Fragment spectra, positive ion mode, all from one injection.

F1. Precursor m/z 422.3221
59.0625 11
116.9698 83
129.0200 24
149.0210 43
157.0120 9
179.1279 28
187.0795 10
195.0363 375
233.9975 11
258.0066 23
261.1513 57
275.0172 97
301.8637 12
327.0431 42
348.2802 13
349.2857 66
363.2156 67
363.2508 855 C20H36NaO4+ loss of C3H9N
405.2425 28
405.2638 42
422.3272 999 C23H45NNaO4+ precursor
Which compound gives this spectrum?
Ion formula probably C23H45NNaO4+. This scan alone may not settle the call. Eluted at 1.5 min.

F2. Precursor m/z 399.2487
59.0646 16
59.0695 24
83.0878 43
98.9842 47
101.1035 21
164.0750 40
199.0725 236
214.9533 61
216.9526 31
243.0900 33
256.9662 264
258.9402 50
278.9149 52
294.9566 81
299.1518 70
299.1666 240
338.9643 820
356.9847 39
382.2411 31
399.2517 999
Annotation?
Ion formula probably C18H40O7P+. Eluted at 1.5 min.

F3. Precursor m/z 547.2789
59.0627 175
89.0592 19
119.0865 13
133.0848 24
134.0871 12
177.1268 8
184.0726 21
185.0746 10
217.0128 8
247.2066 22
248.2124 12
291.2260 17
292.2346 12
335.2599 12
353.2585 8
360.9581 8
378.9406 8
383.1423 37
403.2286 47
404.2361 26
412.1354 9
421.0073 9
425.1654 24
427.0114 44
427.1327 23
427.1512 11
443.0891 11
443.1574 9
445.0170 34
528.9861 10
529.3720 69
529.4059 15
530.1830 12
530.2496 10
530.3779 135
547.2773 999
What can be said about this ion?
Fragments with one fitting formula: 119.0865 C9H11+, 89.0592 C4H9O2+. Eluted at 1.5 min.

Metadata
Species: Mus musculus
Sample: genotype: db/db diabetic; material: Retina; method: positive ion mode; health: diabetic
Data set: Metabolomics Workbench ST000667 - GNPS - Diabetic Microvascular Plasma/Tissue Comparison
